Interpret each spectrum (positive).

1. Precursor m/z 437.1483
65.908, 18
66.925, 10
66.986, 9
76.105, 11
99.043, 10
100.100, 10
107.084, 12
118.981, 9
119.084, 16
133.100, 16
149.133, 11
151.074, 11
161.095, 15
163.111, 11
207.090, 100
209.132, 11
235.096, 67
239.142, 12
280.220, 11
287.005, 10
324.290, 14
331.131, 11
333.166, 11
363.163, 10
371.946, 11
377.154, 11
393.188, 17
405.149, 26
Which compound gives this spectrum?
[M+H]+ of C22H21ClN6O2; best candidate, uncertain: Losartan carboxylic acid, CCCCc1nc(Cl)c(C(=O)O)n1Cc1ccc(-c2ccccc2-c2nn[nH]n2)cc1. Likely class: Azoles. Retention 7.5 min.
Candidates for C22H21ClN6O2 [M+H]+, with the chance of each: Losartan carboxylic acid, CCCCc1nc(Cl)c(C(=O)O)n1Cc1ccc(-c2ccccc2-c2nn[nH]n2)cc1 58%; not listed 42%
Annotated peaks: m/z 239.142 C17H19O+; m/z 235.096 C14H11N4+; m/z 209.132 C16H17+; m/z 207.090 C14H11N2+; m/z 163.111 C11H15O+; m/z 161.095 C11H13O+; m/z 133.100 C10H13+; m/z 119.084 C9H11+; m/z 107.084 C8H11+; m/z 99.043 C5H7O2+

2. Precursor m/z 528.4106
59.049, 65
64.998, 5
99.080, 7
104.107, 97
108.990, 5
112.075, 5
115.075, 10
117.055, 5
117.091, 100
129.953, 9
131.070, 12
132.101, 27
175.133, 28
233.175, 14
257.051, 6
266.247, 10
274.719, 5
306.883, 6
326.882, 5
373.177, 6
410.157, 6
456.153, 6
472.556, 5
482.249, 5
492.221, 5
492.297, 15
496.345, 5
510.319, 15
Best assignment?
Tentative composition C26H58NO9+. Retention 7.2 min.
Annotated peaks: m/z 266.247 C17H32NO+; m/z 175.133 C9H19O3+; m/z 131.070 C6H11O3+; m/z 117.091 C6H13O2+; m/z 117.055 C5H9O3+; m/z 115.075 C6H11O2+; m/z 99.080 C6H11O+; m/z 59.049 C3H7O+

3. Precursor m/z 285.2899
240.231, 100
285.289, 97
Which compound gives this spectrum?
[M+H]+ of C17H36N2O; a weak lead is N-[3-(Dimethylamino)propyl]dodecanamide, CCCCCCCCCCCC(=O)NCCCN(C)C or something close to it. Likely class: Fatty Acyls. Retention 7.5 min.
Candidates for C17H36N2O [M+H]+, with the chance of each: N-[3-(Dimethylamino)propyl]dodecanamide, CCCCCCCCCCCC(=O)NCCCN(C)C 66%; not listed 34%
Annotated peaks: m/z 285.289 C17H37N2O+ precursor; m/z 240.231 C15H30NO+

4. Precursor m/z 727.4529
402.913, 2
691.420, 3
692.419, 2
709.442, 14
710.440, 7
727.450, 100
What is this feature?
Tentative composition C41H63N2O9+. A better scan would help confirm this. Retention 7.4 min.

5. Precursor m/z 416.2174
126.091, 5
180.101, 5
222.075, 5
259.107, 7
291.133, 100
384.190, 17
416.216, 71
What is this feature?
C22H30N3O5+; most likely C22H29N3O5 as [M+H]+. No structure assigned. Retention 7.6 min.
Annotated peaks: m/z 416.216 C22H30N3O5+ precursor; m/z 384.190 C21H26N3O4+; m/z 291.133 C15H19N2O4+; m/z 259.107 C14H15N2O3+; m/z 222.075 C11H12NO4+; m/z 180.101 C10H14NO2+; m/z 126.091 C7H12NO+

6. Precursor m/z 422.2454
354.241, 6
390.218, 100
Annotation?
Tentative composition C25H32N3O3+. Another ion of the same compound would help confirm this. Retention 7.0 min.

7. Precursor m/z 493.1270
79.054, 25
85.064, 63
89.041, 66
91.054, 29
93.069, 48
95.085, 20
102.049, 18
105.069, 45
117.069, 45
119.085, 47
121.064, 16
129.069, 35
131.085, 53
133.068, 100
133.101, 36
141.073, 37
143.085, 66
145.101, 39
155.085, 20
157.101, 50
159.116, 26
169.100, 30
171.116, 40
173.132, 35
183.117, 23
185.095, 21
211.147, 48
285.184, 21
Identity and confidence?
By mass alone: 173.132 C13H17+, 171.116 C13H15+, 169.100 C13H13+, 159.116 C12H15+, 157.101 C12H13+, 155.085 C12H11+, 145.101 C11H13+, 143.085 C11H11+, 133.101 C10H13+, 131.085 C10H11+, 129.069 C10H9+, 121.064 C8H9O+, 119.085 C9H11+, 117.069 C9H9+, 105.069 C8H9+, 95.085 C7H11+, 93.069 C7H9+, 91.054 C7H7+, 85.064 C5H9O+, 79.054 C6H7+. Commonly read as 91.054 (benzyl or tropylium), though other structures fit. Ranked ion formulas (unconfirmed): C22H25N2O9S+ 0.37. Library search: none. Retention 7.4 min.

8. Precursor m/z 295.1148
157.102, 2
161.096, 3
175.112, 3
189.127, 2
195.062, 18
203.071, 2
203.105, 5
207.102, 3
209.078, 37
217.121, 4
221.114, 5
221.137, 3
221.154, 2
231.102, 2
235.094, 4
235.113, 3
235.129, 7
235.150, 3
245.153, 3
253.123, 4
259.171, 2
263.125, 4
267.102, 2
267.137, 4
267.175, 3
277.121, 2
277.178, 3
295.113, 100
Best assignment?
C13H20NaO6+; most likely C13H20O6 as [M+Na]+. No structure assigned. Retention 7.6 min.
Annotated peaks: m/z 295.113 C13H20NaO6+ precursor; m/z 235.094 C11H16NaO4+; m/z 221.114 C11H18NaO3+; m/z 209.078 C9H14NaO4+; m/z 207.102 C12H15O3+; m/z 203.105 C13H15O2+; m/z 195.062 C8H12NaO4+; m/z 175.112 C12H15O+; m/z 161.096 C11H13O+

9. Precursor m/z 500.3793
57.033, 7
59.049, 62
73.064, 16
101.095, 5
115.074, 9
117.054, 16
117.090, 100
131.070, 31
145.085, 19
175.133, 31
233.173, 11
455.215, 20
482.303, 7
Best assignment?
[M+NH4]+ of C24H50O9, probably PPG (8), CC(O)COC(C)COC(C)COC(C)COC(C)COC(C)COC(C)COC(C)CO. Likely class: Organooxygen compounds. Retention 7.1 min.
Candidates for C24H50O9 [M+NH4]+, with the chance of each: PPG (8), CC(O)COC(C)COC(C)COC(C)COC(C)COC(C)COC(C)COC(C)CO 75%; CC(O)COCC(C)OC(C)(C)OC(C)COCC(C)OC(C)(C)OC(C)COCC(C)O 5%; not listed 20%
Annotated peaks: m/z 233.173 C12H25O4+; m/z 175.133 C9H19O3+; m/z 145.085 C7H13O3+; m/z 131.070 C6H11O3+; m/z 117.090 C6H13O2+; m/z 117.054 C5H9O3+; m/z 115.074 C6H11O2+; m/z 101.095 C6H13O+; m/z 73.064 C4H9O+; m/z 59.049 C3H7O+; m/z 57.033 C3H5O+

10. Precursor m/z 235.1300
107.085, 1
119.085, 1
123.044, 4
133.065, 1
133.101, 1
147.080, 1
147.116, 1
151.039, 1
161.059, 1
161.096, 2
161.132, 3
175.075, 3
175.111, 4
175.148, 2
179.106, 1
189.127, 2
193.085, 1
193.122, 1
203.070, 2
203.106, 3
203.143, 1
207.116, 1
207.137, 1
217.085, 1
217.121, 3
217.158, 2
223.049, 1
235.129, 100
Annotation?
Tentative composition C12H20NaO3+. Retention 7.5 min.

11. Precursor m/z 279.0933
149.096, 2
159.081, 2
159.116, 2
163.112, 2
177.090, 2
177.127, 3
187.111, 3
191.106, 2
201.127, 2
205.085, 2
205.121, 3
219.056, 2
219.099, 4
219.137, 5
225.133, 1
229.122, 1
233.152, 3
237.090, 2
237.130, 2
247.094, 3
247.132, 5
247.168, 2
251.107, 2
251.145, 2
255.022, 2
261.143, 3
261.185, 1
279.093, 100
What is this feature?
No formula scored well. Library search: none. Retention 7.4 min.

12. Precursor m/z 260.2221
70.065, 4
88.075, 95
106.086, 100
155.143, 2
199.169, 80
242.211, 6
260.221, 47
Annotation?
[M+H]+ of C14H29NO3, probably N,N-bis(2-hydroxyethyl)decanamide, CCCCCCCCCC(=O)N(CCO)CCO. Likely class: Fatty Acyls. Retention 7.3 min.
Candidates for C14H29NO3 [M+H]+, with the chance of each: N,N-bis(2-hydroxyethyl)decanamide, CCCCCCCCCC(=O)N(CCO)CCO 77%; not listed 23%
Annotated peaks: m/z 260.221 C14H30NO3+ precursor; m/z 242.211 C14H28NO2+; m/z 199.169 C12H23O2+; m/z 106.086 C4H12NO2+ (piece *N(CCO)CCO); m/z 88.075 C4H10NO+

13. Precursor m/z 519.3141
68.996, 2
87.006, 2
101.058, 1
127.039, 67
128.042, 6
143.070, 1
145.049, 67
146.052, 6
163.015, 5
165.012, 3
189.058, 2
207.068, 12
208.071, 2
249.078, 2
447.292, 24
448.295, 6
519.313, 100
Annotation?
C24H48NaO10+; most likely C24H48O10 as [M+Na]+. No structure assigned. Likely class: Carboxylic acids and derivatives. A better scan would help confirm this. Retention 7.2 min.
Candidates for C24H48O10 [M+Na]+, with the chance of each: CCCCCCCOCCOCCOCCOCCOCCOCCOCCOCCC(=O)O 35%; CC(O)COC(C)COC(C)COC(C)COC(C)COC(C)COC(C)COCCC(=O)O 5%; not listed 60%
Annotated peaks: m/z 519.313 C24H48NaO10+ precursor; m/z 145.049 C6H9O4+; m/z 127.039 C6H7O3+

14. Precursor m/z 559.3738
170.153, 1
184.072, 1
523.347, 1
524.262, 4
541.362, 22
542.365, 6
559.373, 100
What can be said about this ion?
Tentative composition C32H51N2O6+. Retention 6.9 min.
Candidates for C32H50N2O6 [M+H]+, with the chance of each: CC1CC(C)CC(C)C(O)C(C#N)=CC=CCC(C2CCCC2C(=O)N2CCOCC2)OC(=O)CC(O)C(C)C1 12%; CC1(C)CC(C(CC(=O)O)NC(=O)CON=C2C=C3CCC4C(CCC5(C)C4CCC5(C)O)C3(C)CC2)CCO1 4%; not listed 84%
Annotated peaks: m/z 559.373 C32H51N2O6+ precursor; m/z 541.362 C32H49N2O5+; m/z 170.153 C10H20NO+

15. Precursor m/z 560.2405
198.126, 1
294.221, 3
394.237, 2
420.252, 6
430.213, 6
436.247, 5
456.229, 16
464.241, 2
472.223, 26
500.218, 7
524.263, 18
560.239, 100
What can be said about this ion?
Losses from the precursor: HCl to 524.263, C2H4O2 to 500.218. No formula scored well. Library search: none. Retention 7.4 min.

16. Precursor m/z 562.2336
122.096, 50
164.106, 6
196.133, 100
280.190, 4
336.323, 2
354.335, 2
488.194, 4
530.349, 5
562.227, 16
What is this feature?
Ranked ion formulas (unconfirmed): C21H40NO16+ 0.79; C34H32N3O5+ 0.10. Under C21H40NO16+: peaks explained: 280.190 C16H26NO3+, 196.133 C11H18NO2+, 164.106 C10H14NO+, 122.096 C8H12N+. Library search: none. Retention 7.2 min.

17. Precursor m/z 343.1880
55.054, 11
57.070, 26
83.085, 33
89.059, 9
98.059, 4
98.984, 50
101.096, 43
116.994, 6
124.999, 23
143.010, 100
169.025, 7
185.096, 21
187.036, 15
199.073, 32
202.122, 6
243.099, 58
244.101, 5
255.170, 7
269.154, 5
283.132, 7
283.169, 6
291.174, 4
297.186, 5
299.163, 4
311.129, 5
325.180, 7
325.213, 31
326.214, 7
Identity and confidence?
[M+H]+ of C14H31O7P; a weak lead is bis(2-butoxyethyl) 2-hydroxyethyl phosphate, CCCCOCCOP(=O)(OCCO)OCCOCCCC or something close to it. Likely class: Organic phosphoric acids and derivatives. Retention 7.3 min.
Candidates for C14H31O7P [M+H]+, with the chance of each: bis(2-butoxyethyl) 2-hydroxyethyl phosphate, CCCCOCCOP(=O)(OCCO)OCCOCCCC 39%; CCCCOCCOCCOP(=O)(O)OCCOCCCC (in silico) 4%; not listed 57%
Annotated peaks: m/z 255.170 C11H28O4P+; m/z 243.099 C8H20O6P+; m/z 199.073 C6H16O5P+; m/z 187.036 C4H12O6P+; m/z 185.096 C13H13O+; m/z 169.025 C4H10O5P+; m/z 143.010 C2H8O5P+; m/z 124.999 C2H6O4P+; m/z 101.096 C6H13O+; m/z 98.984 H4O4P+; m/z 89.059 C4H9O2+; m/z 83.085 C6H11+; m/z 57.070 C4H9+; m/z 55.054 C4H7+

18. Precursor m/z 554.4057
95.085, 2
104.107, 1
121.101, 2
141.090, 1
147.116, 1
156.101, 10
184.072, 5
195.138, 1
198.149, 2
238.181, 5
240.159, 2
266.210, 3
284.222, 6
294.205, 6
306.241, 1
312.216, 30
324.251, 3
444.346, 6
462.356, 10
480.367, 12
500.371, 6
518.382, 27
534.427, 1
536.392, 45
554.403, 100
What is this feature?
C31H56NO7+; most likely C31H55NO7 as [M+H]+. No structure assigned. Retention 7.3 min.
Annotated peaks: m/z 554.403 C31H56NO7+ precursor; m/z 536.392 C31H54NO6+; m/z 518.382 C31H52NO5+; m/z 500.371 C31H50NO4+; m/z 480.367 C28H50NO5+; m/z 462.356 C28H48NO4+; m/z 444.346 C28H46NO3+; m/z 324.251 C19H34NO3+; m/z 312.216 C17H30NO4+; m/z 294.205 C17H28NO3+; m/z 266.210 C16H28NO2+; m/z 240.159 C13H22NO3+; m/z 184.072 C9H12O4+•; m/z 156.101 C8H14NO2+

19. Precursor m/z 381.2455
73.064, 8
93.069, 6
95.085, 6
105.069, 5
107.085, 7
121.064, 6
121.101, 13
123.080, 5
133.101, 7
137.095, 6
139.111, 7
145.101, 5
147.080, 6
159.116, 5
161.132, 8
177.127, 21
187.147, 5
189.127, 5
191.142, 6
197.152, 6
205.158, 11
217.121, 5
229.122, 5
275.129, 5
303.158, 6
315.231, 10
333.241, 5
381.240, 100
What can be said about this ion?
Losses from the precursor: CH4S to 333.241. By mass alone: 161.132 C12H17+, 159.116 C12H15+, 145.101 C11H13+, 139.111 C9H15O+, 137.095 C9H13O+, 133.101 C10H13+, 123.080 C8H11O+, 121.101 C9H13+, 121.064 C8H9O+, 107.085 C8H11+, 105.069 C8H9+, 95.085 C7H11+, 93.069 C7H9+, 73.064 C4H9O+. Ranked ion formulas (unconfirmed): C22H37O3S+ 0.47. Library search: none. Retention 7.0 min.

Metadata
Source given for the study: environmental samples
MS platform: LTQ Orbitrap Elite
Material: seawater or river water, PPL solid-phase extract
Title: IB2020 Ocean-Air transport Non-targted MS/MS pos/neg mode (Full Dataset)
